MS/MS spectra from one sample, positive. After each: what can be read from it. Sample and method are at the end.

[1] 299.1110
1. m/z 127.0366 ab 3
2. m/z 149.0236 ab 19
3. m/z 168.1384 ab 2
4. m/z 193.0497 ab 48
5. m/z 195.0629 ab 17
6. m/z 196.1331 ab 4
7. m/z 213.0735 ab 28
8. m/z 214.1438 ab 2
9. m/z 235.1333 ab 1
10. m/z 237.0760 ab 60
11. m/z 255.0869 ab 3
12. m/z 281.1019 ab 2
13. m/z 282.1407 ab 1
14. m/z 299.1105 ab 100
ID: Likely formula C12H20O7 ([M+Na]+, ion C12H20NaO7+). Eluted at 306 s.
Assigned peaks: 299.1105 C12H20NaO7+ precursor | 213.0735 C8H14NaO5+ loss of C4H6O2 | 195.0629 C8H12NaO4+ | 193.0497 C10H9O4+ | 149.0236 C8H5O3+ | 127.0366 C4H8NaO3+
Ranked candidates for C12H20O7 [M+Na]+: 15% 3R-[3R-(3R-Hydroxybutyryloxy)-butyryloxy)buteric acid, CC(O)CC(=O)OC(C)CC(=O)OC(C)CC(=O)O | 85% none of these

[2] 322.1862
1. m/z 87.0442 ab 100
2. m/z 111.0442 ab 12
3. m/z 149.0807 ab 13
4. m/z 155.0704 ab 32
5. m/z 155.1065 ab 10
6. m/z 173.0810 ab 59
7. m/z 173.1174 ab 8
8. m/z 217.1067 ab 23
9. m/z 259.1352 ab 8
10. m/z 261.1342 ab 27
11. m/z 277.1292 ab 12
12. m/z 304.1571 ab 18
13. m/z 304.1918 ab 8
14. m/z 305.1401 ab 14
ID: Likely formula C14H24O7 ([M+NH4]+, ion C14H28NO7+). Eluted at 308 s.
Assigned peaks: 277.1292 C12H21O7+ loss of C2H7N | 261.1342 C12H21O6+ loss of C2H7NO | 217.1067 C10H17O5+ | 173.1174 C9H17O3+ | 173.0810 C8H13O4+ | 155.1065 C9H15O2+ | 155.0704 C8H11O3+ | 149.0807 C6H13O4+ | 111.0442 C6H7O2+ | 87.0442 C4H7O2+

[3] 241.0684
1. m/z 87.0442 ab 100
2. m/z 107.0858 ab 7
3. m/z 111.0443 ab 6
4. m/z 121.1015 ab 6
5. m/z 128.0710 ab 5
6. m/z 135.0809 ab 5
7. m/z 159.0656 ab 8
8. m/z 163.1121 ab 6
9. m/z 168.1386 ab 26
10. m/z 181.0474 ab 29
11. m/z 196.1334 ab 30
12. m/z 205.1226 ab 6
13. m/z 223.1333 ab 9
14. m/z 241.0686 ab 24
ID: Likely formula C9H14O6 ([M+Na]+, ion C9H14NaO6+). This scan alone may not settle the call. Eluted at 310 s.
Assigned peaks: 241.0686 C9H14NaO6+ precursor | 181.0474 C7H10NaO4+ loss of C2H4O2 | 159.0656 C7H11O4+ loss of C2H3NaO2 | 111.0443 C6H7O2+ | 87.0442 C4H7O2+
Ranked candidates for C9H14O6 [M+Na]+: 29% triacetin, CC(=O)OCC(COC(C)=O)OC(C)=O | 71% none of these

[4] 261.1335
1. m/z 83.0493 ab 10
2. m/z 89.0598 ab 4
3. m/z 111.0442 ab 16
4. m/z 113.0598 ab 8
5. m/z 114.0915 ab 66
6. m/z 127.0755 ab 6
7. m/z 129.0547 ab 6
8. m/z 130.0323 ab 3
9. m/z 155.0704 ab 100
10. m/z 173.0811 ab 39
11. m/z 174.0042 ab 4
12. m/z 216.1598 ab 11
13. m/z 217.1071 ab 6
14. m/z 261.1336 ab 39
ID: Reads as magnesium adduct ion (MgC12H19N3O2+). Eluted at 315 s.

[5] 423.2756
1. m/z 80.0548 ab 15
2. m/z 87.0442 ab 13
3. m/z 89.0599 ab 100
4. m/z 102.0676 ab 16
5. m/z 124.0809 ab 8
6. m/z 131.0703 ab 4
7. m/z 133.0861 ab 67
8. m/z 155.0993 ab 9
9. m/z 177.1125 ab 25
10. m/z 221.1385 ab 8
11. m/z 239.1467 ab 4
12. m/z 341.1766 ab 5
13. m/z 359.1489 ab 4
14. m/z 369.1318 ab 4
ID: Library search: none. Candidate ion formulas, none certain: C24H39O6+ (55% of fragment height). By mass alone: 133.0861 C6H13O3+, 89.0599 C4H9O2+, 87.0442 C4H7O2+. Commonly read as 133.0861 (polyethylene glycol unit), 89.0599 (polyethylene glycol unit), though other structures fit. Eluted at 316 s.

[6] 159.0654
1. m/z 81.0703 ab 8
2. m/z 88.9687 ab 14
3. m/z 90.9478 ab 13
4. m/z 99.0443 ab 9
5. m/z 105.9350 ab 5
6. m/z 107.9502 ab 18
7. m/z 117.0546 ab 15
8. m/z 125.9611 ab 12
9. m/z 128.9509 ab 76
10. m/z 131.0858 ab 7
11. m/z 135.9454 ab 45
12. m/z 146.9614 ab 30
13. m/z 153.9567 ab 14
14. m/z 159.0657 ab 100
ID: Likely inorganic or metal-containing ion. Eluted at 316 s.

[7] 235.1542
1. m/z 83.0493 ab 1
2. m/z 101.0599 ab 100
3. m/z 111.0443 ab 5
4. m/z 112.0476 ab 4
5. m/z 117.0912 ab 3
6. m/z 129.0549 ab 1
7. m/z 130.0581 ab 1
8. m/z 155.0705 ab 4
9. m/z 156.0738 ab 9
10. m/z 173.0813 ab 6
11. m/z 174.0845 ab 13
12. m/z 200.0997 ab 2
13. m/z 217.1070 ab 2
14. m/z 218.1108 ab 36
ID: Likely formula C11H22O5 ([M+H]+, ion C11H23O5+). Eluted at 317 s.
Assigned peaks: 173.0813 C8H13O4+ loss of C3H10O | 155.0705 C8H11O3+ loss of C3H12O2 | 111.0443 C6H7O2+ | 101.0599 C5H9O2+

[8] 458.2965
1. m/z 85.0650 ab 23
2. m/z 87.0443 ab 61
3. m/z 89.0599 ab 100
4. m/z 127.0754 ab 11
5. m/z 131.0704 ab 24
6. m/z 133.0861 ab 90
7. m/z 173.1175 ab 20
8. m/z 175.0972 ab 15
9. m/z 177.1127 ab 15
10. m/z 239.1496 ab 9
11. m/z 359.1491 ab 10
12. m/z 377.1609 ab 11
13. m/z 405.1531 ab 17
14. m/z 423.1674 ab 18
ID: Likely formula C20H40O10 ([M+NH4]+, ion C20H44NO10+). Eluted at 317 s.
Assigned peaks: 239.1496 C10H23O6+ | 177.1127 C8H17O4+ | 175.0972 C8H15O4+ | 173.1175 C9H17O3+ | 133.0861 C6H13O3+ | 131.0704 C6H11O3+ | 127.0754 C7H11O2+ | 89.0599 C4H9O2+ | 87.0443 C4H7O2+ | 85.0650 C5H9O+
Ranked candidates: 15% 1,4,7,10,13,16,19,22,25,28-decaoxacyclotriacontane, C1COCCOCCOCCOCCOCCOCCOCCOCCOCCO1 as [M+NH4]+ | 11% NCCOCCOCCOCCOCCOCCOCCOCCOCCOCCO as [M+H]+ | 8% C=COCCOCCOCCOCCOCCOCCOCCOCCOCCO as [M+NH4]+ (in silico) | 66% none of these

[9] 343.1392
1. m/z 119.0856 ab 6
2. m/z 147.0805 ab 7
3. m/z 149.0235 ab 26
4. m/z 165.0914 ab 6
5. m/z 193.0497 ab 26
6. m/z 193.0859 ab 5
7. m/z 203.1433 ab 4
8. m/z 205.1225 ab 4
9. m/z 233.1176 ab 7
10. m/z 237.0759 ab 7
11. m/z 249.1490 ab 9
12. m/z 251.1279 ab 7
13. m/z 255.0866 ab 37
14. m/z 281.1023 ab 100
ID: Tentatively bis[2-(2-hydroxyethoxy)ethyl] benzene-1,4-dicarboxylate, O=C(OCCOCCO)c1ccc(C(=O)OCCOCCO)cc1 or a related isomer (C16H22O8, [M+H]+). Class: Benzene and substituted derivatives. Eluted at 318 s.
Assigned peaks: 281.1023 C14H17O6+ loss of C2H6O2 | 255.0866 C12H15O6+ loss of C4H8O2 | 251.1279 C14H19O4+ loss of C2H4O4 | 237.0759 C12H13O5+ | 233.1176 C14H17O3+ | 205.1225 C13H17O2+ | 193.0859 C11H13O3+ | 193.0497 C10H9O4+ | 165.0914 C10H13O2+ | 149.0235 C8H5O3+ | 147.0805 C10H11O+ | 119.0856 C9H11+
Ranked candidates for C16H22O8 [M+H]+: 27% bis[2-(2-hydroxyethoxy)ethyl] benzene-1,4-dicarboxylate, O=C(OCCOCCO)c1ccc(C(=O)OCCOCCO)cc1 | 6% bis[2-(2-hydroxyethoxy)ethyl] benzene-1,3-dicarboxylate, O=C(OCCOCCO)c1cccc(C(=O)OCCOCCO)c1 | 67% none of these

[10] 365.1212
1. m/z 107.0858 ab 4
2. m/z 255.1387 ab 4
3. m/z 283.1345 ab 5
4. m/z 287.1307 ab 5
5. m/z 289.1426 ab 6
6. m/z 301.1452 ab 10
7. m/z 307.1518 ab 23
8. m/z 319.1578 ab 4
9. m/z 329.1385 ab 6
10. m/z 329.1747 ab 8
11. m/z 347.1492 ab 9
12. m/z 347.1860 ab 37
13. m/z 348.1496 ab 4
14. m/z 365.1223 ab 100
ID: Ion formula C16H22NaO8+; adduct and structure open. Another ion of the same compound would help confirm this. Eluted at 318 s.

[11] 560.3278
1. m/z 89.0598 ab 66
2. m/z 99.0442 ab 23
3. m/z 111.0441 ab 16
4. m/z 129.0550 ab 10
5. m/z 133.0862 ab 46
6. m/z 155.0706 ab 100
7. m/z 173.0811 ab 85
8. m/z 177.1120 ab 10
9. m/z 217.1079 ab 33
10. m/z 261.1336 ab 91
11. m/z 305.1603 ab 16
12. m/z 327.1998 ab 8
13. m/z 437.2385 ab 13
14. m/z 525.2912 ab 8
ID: Tentatively O=C(O)CCCCC(=O)OCCOCCOCCOCCOCCOCCOCCOCCOCCO or a related isomer (C24H46O13, [M+NH4]+). Eluted at 321 s.
Assigned peaks: 525.2912 C24H45O12+ loss of H2O + NH3 | 305.1603 C14H25O7+ | 261.1336 C12H21O6+ | 217.1079 C10H17O5+ | 177.1120 C8H17O4+ | 173.0811 C8H13O4+ | 155.0706 C8H11O3+ | 133.0862 C6H13O3+ | 129.0550 C6H9O3+ | 111.0441 C6H7O2+ | 99.0442 C5H7O2+ | 89.0598 C4H9O2+
Ranked candidates for C24H46O13 [M+NH4]+: 41% O=C(O)CCCCC(=O)OCCOCCOCCOCCOCCOCCOCCOCCOCCO | 59% none of these

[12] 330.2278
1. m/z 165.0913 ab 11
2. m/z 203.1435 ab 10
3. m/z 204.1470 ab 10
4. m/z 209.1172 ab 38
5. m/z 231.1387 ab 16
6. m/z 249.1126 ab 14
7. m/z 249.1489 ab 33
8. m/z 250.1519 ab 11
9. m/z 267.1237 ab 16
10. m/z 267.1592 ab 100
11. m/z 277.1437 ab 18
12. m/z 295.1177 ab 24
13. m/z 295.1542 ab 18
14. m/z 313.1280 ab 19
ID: Tentatively Arteether, CCOC1OC2OC3(C)CCC4C(C)CCC(C1C)C24OO3 or a related isomer (C17H28O5, [M+NH4]+). Eluted at 321 s.

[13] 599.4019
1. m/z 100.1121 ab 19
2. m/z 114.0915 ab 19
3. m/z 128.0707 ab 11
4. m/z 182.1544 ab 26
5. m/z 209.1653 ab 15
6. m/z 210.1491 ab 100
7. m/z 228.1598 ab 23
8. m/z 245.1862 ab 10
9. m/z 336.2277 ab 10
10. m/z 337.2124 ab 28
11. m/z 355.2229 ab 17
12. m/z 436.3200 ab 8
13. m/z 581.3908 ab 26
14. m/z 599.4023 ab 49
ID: Tentatively O=C(O)CCCCCNC(=O)CCCCCNC(=O)CCCCCNC(=O)CCCCCNC(=O)CCCCC(=O)O or a related isomer (C30H54N4O8, [M+H]+). Class: Fatty Acyls. Eluted at 321 s.
Assigned peaks: 599.4023 C30H55N4O8+ precursor | 581.3908 C30H53N4O7+ loss of H2O | 355.2229 C18H31N2O5+ | 337.2124 C18H29N2O4+ | 336.2277 C18H30N3O3+ | 245.1862 C12H25N2O3+ | 228.1598 C12H22NO3+ | 210.1491 C12H20NO2+ | 209.1653 C12H21N2O+ | 182.1544 C11H20NO+ | 128.0707 C6H10NO2+ | 114.0915 C6H12NO+ | 100.1121 C6H14N+
Ranked candidates for C30H54N4O8 [M+H]+: 13% O=C(O)CCCCCNC(=O)CCCCCNC(=O)CCCCCNC(=O)CCCCCNC(=O)CCCCC(=O)O | 87% none of these

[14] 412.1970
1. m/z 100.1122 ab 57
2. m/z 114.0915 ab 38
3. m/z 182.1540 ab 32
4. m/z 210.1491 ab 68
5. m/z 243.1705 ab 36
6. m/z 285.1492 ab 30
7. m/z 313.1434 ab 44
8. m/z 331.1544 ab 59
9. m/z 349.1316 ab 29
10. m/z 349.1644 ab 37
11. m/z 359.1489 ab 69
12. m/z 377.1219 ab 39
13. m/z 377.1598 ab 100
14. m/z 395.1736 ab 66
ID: Ion formula C20H30NO8+; adduct and structure open. This scan alone may not settle the call. Eluted at 321 s.
Assigned peaks: 377.1598 C20H25O7+ loss of H2O + NH3 | 359.1489 C20H23O6+ loss of 2 H2O + NH3 | 349.1644 C19H25O6+ loss of CH5NO2 | 331.1544 C19H23O5+ loss of CH7NO3 | 313.1434 C19H21O4+ loss of CH9NO4 | 285.1492 C18H21O3+ | 210.1491 C12H20NO2+ | 182.1540 C11H20NO+

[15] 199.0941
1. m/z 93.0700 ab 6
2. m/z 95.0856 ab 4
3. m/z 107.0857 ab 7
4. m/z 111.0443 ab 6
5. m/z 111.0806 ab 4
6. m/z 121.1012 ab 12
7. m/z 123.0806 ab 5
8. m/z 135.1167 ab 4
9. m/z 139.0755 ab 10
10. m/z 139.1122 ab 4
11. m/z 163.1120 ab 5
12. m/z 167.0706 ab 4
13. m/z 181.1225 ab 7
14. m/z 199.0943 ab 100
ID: Best ion formula, uncertain: C8H16NaO4+. Eluted at 323 s.
Assigned peaks: 199.0943 C8H16NaO4+ precursor | 139.0755 C8H11O2+ loss of H5NaO2 | 123.0806 C8H11O+ loss of H5NaO3 | 111.0806 C7H11O+ loss of CH5NaO3 | 111.0443 C6H7O2+ loss of C2H9NaO2 | 107.0857 C8H11+ loss of H5NaO4 | 95.0856 C7H11+ | 93.0700 C7H9+

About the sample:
Source given for the study: environmental samples
MS platform: Q Exactive
Study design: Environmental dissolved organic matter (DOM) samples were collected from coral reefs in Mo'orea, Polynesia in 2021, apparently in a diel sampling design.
Setting: coral reef
Material: reef water dissolved organic matter
Project: Moorea2021 Diel PearlJam Recharge
MassIVE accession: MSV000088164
